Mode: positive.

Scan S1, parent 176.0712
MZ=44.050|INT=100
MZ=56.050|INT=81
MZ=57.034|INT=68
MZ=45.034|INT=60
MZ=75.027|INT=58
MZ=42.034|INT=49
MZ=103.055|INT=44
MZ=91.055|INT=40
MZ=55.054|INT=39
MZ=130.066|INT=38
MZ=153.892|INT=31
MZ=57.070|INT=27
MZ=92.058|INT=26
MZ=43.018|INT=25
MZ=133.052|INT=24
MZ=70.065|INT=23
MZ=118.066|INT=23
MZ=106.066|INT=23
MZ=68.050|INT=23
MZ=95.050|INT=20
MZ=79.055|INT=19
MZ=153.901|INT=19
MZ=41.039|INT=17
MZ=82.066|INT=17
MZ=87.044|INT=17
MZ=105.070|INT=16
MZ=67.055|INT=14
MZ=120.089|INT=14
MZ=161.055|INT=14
Likely formula C10H9NO2 ([M+H]+, ion C10H10NO2+). Energy setting: 90.
Peaks: m/z 41.039 C3H5+; m/z 42.034 C2H4N+; m/z 43.018 C2H3O+; m/z 44.050 C2H6N+; m/z 45.034 C2H5O+; m/z 55.054 C4H7+; m/z 56.050 C3H6N+; m/z 57.034 C3H5O+; m/z 67.055 C5H7+; m/z 68.050 C4H6N+; m/z 79.055 C6H7+; m/z 87.044 C4H7O2+; m/z 91.055 C7H7+; m/z 95.050 C6H7O+; m/z 103.055 C8H7+; m/z 105.070 C8H9+; m/z 106.066 C7H8N+; m/z 118.066 C8H8N+; m/z 130.066 C9H8N+; m/z 133.052 C8H7NO+•

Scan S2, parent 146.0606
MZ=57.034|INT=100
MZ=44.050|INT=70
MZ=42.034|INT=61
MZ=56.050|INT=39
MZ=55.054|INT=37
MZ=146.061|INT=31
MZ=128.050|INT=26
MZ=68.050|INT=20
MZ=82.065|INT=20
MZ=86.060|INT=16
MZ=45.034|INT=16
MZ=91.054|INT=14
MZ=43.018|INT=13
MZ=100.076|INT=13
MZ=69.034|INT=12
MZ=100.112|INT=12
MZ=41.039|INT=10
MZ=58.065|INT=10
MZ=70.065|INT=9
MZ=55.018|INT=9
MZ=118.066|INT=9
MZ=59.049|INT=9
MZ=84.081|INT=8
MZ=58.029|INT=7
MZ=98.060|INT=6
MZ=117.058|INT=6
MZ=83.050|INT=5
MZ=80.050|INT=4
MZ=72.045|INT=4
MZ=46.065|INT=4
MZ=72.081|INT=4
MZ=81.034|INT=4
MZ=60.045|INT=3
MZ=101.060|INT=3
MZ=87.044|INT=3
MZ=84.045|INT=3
The ion is C9H8NO+. Energy setting: 80.

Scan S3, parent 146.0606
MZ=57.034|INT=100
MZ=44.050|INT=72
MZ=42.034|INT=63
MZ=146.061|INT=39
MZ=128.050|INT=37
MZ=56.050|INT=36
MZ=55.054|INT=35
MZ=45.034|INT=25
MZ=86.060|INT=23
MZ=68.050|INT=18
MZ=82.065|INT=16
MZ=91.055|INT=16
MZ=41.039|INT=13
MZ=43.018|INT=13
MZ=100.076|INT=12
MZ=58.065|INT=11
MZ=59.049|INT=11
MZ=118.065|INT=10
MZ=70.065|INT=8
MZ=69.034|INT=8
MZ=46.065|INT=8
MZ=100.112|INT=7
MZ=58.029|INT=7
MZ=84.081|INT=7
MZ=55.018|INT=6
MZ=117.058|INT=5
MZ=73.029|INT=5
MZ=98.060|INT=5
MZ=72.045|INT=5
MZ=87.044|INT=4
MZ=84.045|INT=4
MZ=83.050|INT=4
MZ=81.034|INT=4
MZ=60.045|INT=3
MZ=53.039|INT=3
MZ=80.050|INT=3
The ion is C9H8NO+. Energy setting: 80.

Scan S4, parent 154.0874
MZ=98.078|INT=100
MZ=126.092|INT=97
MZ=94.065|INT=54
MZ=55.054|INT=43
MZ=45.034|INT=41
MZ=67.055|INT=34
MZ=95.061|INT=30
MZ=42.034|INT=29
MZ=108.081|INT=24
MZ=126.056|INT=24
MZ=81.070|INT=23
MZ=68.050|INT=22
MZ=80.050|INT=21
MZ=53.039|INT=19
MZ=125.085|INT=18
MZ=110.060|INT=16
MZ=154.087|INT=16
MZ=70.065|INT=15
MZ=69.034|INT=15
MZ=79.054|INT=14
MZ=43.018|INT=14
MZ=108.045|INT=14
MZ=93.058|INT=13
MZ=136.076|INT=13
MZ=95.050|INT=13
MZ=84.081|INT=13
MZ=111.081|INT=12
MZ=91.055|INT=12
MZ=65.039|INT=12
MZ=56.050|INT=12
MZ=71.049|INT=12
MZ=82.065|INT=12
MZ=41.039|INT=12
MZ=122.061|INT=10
The ion is C8H12NO2+. Energy setting: 80.
Peaks: m/z 41.039 C3H5+; m/z 42.034 C2H4N+; m/z 43.018 C2H3O+; m/z 45.034 C2H5O+; m/z 53.039 C4H5+; m/z 55.054 C4H7+; m/z 56.050 C3H6N+; m/z 65.039 C5H5+; m/z 67.055 C5H7+; m/z 68.050 C4H6N+; m/z 69.034 C4H5O+; m/z 70.065 C4H8N+; m/z 71.049 C4H7O+; m/z 79.054 C6H7+; m/z 80.050 C5H6N+; m/z 81.070 C6H9+; m/z 82.065 C5H8N+; m/z 84.081 C5H10N+; m/z 91.055 C7H7+; m/z 93.058 C6H7N+•; m/z 94.065 C6H8N+; m/z 95.050 C6H7O+; m/z 108.045 C6H6NO+; m/z 108.081 C7H10N+; m/z 110.060 C6H8NO+; m/z 111.081 C7H11O+; m/z 122.061 C7H8NO+; m/z 126.056 C6H8NO2+; m/z 126.092 C7H12NO+; m/z 136.076 C8H10NO+; m/z 154.087 C8H12NO2+ (precursor)

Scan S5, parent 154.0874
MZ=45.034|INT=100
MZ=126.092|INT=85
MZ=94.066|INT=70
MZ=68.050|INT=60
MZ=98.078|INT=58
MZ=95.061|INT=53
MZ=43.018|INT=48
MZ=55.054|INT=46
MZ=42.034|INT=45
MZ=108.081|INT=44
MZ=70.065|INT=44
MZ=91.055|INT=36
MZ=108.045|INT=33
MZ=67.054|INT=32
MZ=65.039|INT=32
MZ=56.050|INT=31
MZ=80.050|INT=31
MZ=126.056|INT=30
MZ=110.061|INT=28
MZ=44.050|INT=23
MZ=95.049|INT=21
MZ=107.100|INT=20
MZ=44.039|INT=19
Likely formula C8H11NO2 ([M+H]+, ion C8H12NO2+). Energy setting: 80.
Peaks: m/z 42.034 C2H4N+; m/z 43.018 C2H3O+; m/z 44.050 C2H6N+; m/z 45.034 C2H5O+; m/z 55.054 C4H7+; m/z 56.050 C3H6N+; m/z 65.039 C5H5+; m/z 67.054 C5H7+; m/z 68.050 C4H6N+; m/z 70.065 C4H8N+; m/z 80.050 C5H6N+; m/z 91.055 C7H7+; m/z 94.066 C6H8N+; m/z 95.049 C6H7O+; m/z 108.045 C6H6NO+; m/z 108.081 C7H10N+; m/z 110.061 C6H8NO+; m/z 126.056 C6H8NO2+; m/z 126.092 C7H12NO+

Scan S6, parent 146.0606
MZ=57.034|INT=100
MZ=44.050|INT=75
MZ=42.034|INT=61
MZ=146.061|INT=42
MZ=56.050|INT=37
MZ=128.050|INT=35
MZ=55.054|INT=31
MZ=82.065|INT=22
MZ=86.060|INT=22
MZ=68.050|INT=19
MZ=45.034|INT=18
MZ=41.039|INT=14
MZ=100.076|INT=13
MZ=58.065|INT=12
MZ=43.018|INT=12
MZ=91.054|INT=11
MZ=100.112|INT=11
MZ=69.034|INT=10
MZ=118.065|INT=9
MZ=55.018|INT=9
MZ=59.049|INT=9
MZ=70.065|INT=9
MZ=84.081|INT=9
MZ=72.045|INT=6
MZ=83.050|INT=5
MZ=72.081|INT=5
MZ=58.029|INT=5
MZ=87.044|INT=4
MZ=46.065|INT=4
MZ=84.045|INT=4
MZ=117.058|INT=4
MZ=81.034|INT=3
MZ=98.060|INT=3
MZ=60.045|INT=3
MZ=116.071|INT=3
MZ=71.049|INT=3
The ion is C9H8NO+. Energy setting: 80.

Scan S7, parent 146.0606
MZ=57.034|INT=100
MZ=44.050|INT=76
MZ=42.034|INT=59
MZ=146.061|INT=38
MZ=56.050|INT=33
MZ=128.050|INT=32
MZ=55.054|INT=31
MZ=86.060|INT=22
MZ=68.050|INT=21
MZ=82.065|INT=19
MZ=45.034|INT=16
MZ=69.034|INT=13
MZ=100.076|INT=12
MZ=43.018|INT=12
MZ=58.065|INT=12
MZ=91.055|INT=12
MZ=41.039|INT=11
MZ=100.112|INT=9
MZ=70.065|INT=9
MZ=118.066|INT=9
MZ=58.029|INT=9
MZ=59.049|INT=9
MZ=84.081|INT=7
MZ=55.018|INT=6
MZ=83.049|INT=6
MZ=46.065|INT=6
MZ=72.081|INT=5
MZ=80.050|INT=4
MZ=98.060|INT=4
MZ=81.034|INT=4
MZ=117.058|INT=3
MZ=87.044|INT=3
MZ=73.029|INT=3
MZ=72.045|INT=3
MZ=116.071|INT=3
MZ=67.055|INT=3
The ion is C9H8NO+. Energy setting: 80.

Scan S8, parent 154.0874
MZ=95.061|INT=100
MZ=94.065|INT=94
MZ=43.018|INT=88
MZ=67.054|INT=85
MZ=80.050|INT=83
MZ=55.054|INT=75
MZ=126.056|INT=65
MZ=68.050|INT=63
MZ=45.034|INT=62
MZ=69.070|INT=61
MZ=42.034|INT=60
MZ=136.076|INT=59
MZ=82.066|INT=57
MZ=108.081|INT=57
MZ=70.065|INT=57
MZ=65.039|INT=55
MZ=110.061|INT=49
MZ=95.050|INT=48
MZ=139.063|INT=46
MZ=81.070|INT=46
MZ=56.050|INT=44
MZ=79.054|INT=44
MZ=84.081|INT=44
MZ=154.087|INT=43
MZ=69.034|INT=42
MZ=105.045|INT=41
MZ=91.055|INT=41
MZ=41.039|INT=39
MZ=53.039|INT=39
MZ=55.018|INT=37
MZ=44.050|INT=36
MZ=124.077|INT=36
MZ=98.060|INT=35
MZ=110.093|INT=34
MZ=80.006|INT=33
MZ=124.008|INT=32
The ion is C8H12NO2+. Energy setting: 80.
Peaks: m/z 41.039 C3H5+; m/z 42.034 C2H4N+; m/z 43.018 C2H3O+; m/z 44.050 C2H6N+; m/z 45.034 C2H5O+; m/z 53.039 C4H5+; m/z 55.018 C3H3O+; m/z 55.054 C4H7+; m/z 56.050 C3H6N+; m/z 65.039 C5H5+; m/z 67.054 C5H7+; m/z 68.050 C4H6N+; m/z 69.034 C4H5O+; m/z 69.070 C5H9+; m/z 70.065 C4H8N+; m/z 79.054 C6H7+; m/z 80.050 C5H6N+; m/z 81.070 C6H9+; m/z 82.066 C5H8N+; m/z 84.081 C5H10N+; m/z 91.055 C7H7+; m/z 94.065 C6H8N+; m/z 95.050 C6H7O+; m/z 98.060 C5H8NO+; m/z 108.081 C7H10N+; m/z 110.061 C6H8NO+; m/z 124.077 C7H10NO+; m/z 126.056 C6H8NO2+; m/z 136.076 C8H10NO+; m/z 139.063 C7H9NO2+•; m/z 154.087 C8H12NO2+ (precursor)

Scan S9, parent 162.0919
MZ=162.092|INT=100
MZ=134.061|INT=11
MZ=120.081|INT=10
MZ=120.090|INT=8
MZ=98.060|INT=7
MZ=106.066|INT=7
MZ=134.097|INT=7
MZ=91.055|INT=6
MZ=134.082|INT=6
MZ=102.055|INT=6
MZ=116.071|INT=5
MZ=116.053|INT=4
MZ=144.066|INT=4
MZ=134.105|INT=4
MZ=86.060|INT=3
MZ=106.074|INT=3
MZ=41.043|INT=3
Likely formula C10H11NO ([M+H]+, ion C10H12NO+). Energy setting: 40.
Structure candidates for C10H11NO [M+H]+, most likely first: 0.07 1-pyridin-4-ylcyclobutane-1-carbaldehyde, O=CC1(c2ccncc2)CCC1; 0.03 1-ethyl-3H-indol-2-one, CCN1C(=O)Cc2ccccc21; 0.90 other
Peaks: m/z 86.060 C4H8NO+; m/z 91.055 C7H7+; m/z 98.060 C5H8NO+; m/z 106.066 C7H8N+; m/z 120.081 C8H10N+; m/z 134.061 C8H8NO+; m/z 134.097 C9H12N+; m/z 162.092 C10H12NO+ (precursor)

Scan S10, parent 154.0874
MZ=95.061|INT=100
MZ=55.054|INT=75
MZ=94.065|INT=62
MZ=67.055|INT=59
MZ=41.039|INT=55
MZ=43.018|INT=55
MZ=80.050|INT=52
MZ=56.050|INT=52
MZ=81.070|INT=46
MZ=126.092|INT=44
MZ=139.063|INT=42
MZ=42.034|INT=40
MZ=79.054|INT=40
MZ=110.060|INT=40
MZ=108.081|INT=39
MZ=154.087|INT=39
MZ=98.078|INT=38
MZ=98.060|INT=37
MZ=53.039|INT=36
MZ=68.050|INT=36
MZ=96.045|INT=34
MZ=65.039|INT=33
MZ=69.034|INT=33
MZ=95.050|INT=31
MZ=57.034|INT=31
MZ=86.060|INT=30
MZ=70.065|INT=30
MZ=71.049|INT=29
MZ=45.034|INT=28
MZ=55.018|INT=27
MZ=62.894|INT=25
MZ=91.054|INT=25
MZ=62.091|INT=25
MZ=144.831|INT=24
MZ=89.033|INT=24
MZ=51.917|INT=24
The ion is C8H12NO2+. Energy setting: 80.
Peaks: m/z 41.039 C3H5+; m/z 42.034 C2H4N+; m/z 43.018 C2H3O+; m/z 45.034 C2H5O+; m/z 53.039 C4H5+; m/z 55.018 C3H3O+; m/z 55.054 C4H7+; m/z 56.050 C3H6N+; m/z 57.034 C3H5O+; m/z 65.039 C5H5+; m/z 67.055 C5H7+; m/z 68.050 C4H6N+; m/z 69.034 C4H5O+; m/z 70.065 C4H8N+; m/z 71.049 C4H7O+; m/z 79.054 C6H7+; m/z 80.050 C5H6N+; m/z 81.070 C6H9+; m/z 86.060 C4H8NO+; m/z 91.054 C7H7+; m/z 94.065 C6H8N+; m/z 95.050 C6H7O+; m/z 96.045 C5H6NO+; m/z 98.060 C5H8NO+; m/z 108.081 C7H10N+; m/z 110.060 C6H8NO+; m/z 126.092 C7H12NO+; m/z 139.063 C7H9NO2+•; m/z 154.087 C8H12NO2+ (precursor)

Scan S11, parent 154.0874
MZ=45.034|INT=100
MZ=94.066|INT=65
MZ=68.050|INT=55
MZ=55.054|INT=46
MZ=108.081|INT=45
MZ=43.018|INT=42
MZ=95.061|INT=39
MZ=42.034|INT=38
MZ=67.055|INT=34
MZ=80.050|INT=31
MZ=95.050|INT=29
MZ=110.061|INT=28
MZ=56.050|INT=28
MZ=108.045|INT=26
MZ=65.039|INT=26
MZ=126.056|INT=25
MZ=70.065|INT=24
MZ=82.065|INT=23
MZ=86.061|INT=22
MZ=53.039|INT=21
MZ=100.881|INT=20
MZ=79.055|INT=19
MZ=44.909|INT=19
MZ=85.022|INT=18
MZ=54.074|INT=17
Likely formula C8H11NO2 ([M+H]+, ion C8H12NO2+). Energy setting: 80.
Peaks: m/z 42.034 C2H4N+; m/z 43.018 C2H3O+; m/z 45.034 C2H5O+; m/z 53.039 C4H5+; m/z 55.054 C4H7+; m/z 56.050 C3H6N+; m/z 65.039 C5H5+; m/z 67.055 C5H7+; m/z 68.050 C4H6N+; m/z 70.065 C4H8N+; m/z 79.055 C6H7+; m/z 80.050 C5H6N+; m/z 82.065 C5H8N+; m/z 86.061 C4H8NO+; m/z 94.066 C6H8N+; m/z 95.050 C6H7O+; m/z 108.045 C6H6NO+; m/z 108.081 C7H10N+; m/z 110.061 C6H8NO+; m/z 126.056 C6H8NO2+

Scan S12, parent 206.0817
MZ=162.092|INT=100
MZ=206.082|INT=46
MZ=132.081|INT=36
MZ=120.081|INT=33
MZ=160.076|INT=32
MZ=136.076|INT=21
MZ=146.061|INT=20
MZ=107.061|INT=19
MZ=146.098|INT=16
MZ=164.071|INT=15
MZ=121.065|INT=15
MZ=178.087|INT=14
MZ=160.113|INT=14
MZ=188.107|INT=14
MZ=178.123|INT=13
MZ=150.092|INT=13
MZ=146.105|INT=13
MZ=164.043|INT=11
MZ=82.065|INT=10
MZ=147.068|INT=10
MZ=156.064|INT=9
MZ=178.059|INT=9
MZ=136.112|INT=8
Likely formula C11H11NO3 ([M+H]+, ion C11H12NO3+). Energy setting: 50.
Peaks: m/z 82.065 C5H8N+; m/z 120.081 C8H10N+; m/z 121.065 C8H9O+; m/z 132.081 C9H10N+; m/z 136.076 C8H10NO+; m/z 146.061 C9H8NO+; m/z 150.092 C9H12NO+; m/z 160.076 C10H10NO+; m/z 162.092 C10H12NO+; m/z 164.071 C9H10NO2+; m/z 178.087 C10H12NO2+; m/z 206.082 C11H12NO3+ (precursor)

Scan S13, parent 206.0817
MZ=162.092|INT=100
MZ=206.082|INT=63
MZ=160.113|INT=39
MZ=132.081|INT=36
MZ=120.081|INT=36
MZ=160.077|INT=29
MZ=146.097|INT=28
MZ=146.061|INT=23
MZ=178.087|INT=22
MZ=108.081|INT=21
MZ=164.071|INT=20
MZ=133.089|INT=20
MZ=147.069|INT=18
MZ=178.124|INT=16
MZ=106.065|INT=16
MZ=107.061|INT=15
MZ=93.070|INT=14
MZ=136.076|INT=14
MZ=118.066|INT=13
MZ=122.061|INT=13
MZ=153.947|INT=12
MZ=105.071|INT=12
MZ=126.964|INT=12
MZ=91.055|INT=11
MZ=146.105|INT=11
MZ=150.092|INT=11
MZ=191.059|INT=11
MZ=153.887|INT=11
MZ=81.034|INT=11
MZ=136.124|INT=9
Likely formula C11H11NO3 ([M+H]+, ion C11H12NO3+). Energy setting: 50.
Peaks: m/z 81.034 C5H5O+; m/z 91.055 C7H7+; m/z 93.070 C7H9+; m/z 105.071 C8H9+; m/z 106.065 C7H8N+; m/z 108.081 C7H10N+; m/z 118.066 C8H8N+; m/z 120.081 C8H10N+; m/z 122.061 C7H8NO+; m/z 132.081 C9H10N+; m/z 133.089 C9H11N+•; m/z 136.076 C8H10NO+; m/z 146.061 C9H8NO+; m/z 147.069 C9H9NO+•; m/z 150.092 C9H12NO+; m/z 160.077 C10H10NO+; m/z 162.092 C10H12NO+; m/z 164.071 C9H10NO2+; m/z 178.087 C10H12NO2+; m/z 191.059 C10H9NO3+•; m/z 206.082 C11H12NO3+ (precursor)

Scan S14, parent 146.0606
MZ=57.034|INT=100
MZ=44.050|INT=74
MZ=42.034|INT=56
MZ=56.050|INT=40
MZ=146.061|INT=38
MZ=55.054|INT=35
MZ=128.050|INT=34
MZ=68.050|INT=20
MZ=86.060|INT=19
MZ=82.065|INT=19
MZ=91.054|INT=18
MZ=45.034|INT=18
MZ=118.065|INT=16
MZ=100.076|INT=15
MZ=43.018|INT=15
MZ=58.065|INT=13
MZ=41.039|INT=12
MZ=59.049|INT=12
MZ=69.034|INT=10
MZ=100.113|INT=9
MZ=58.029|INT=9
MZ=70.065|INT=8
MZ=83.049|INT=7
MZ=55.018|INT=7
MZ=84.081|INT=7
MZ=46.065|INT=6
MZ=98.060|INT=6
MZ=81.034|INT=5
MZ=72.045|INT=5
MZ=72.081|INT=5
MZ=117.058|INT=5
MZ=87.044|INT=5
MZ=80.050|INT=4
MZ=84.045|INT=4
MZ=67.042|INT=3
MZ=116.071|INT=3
The ion is C9H8NO+. Energy setting: 80.

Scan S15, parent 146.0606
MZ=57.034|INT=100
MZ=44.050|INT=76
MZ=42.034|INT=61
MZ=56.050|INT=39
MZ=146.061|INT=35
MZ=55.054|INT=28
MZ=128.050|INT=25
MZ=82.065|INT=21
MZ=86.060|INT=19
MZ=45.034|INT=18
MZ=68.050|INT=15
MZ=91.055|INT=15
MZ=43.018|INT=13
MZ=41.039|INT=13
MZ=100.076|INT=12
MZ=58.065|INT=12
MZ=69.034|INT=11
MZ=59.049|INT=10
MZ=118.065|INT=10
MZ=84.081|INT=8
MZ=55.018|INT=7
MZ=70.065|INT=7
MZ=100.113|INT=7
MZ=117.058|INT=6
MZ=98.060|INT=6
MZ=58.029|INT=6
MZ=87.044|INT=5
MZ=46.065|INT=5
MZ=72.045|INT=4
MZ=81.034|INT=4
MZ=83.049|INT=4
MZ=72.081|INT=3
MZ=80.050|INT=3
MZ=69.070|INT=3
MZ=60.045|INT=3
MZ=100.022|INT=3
The ion is C9H8NO+. Energy setting: 80.

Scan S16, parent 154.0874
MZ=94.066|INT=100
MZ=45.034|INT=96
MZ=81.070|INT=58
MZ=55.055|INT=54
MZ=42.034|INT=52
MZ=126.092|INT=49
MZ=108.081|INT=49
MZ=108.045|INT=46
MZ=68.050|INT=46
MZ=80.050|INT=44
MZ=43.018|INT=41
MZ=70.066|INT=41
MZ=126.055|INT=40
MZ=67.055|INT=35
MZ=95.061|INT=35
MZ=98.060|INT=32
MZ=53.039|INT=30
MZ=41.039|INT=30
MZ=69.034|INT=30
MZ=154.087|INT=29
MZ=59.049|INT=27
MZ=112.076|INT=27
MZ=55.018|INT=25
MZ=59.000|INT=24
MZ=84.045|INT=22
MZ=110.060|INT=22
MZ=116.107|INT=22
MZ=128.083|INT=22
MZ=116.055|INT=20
Likely formula C8H11NO2 ([M+H]+, ion C8H12NO2+). Energy setting: 80.
Peaks: m/z 41.039 C3H5+; m/z 42.034 C2H4N+; m/z 43.018 C2H3O+; m/z 45.034 C2H5O+; m/z 53.039 C4H5+; m/z 55.018 C3H3O+; m/z 55.055 C4H7+; m/z 59.049 C3H7O+; m/z 67.055 C5H7+; m/z 68.050 C4H6N+; m/z 69.034 C4H5O+; m/z 70.066 C4H8N+; m/z 80.050 C5H6N+; m/z 81.070 C6H9+; m/z 84.045 C4H6NO+; m/z 94.066 C6H8N+; m/z 98.060 C5H8NO+; m/z 108.045 C6H6NO+; m/z 108.081 C7H10N+; m/z 110.060 C6H8NO+; m/z 112.076 C6H10NO+; m/z 126.055 C6H8NO2+; m/z 126.092 C7H12NO+; m/z 154.087 C8H12NO2+ (precursor)

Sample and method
Acquired on: Thermo Orbitrap Exploris 480
Clinical group: ME/CFS patient
Extract: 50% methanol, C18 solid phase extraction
Material: feces
This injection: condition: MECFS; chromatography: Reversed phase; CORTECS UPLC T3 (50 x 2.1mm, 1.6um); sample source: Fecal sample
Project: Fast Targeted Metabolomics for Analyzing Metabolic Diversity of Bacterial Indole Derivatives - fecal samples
